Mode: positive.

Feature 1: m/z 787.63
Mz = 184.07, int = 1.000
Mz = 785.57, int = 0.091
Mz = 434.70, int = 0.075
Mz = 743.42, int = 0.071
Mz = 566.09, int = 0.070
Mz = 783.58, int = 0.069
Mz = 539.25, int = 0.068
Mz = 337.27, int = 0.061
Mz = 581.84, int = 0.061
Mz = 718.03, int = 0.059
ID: Probably PC O-36:3, C44H84NO7P, as [M+NH4]+. Confidence 0.75. It comes off at 6.0 min.

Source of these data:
Source given for the study: Homo sapiens
Mass spectrometer: maXis
Preparation in this study: Samples extracted with ethyl acetate or methanol; analysed by LC-MS/MS on a maXis qTOF instrument.
Extract: ethyl acetate
Clinical group: cystic fibrosis
Dataset: Lung cysticFibrosis tandemMS
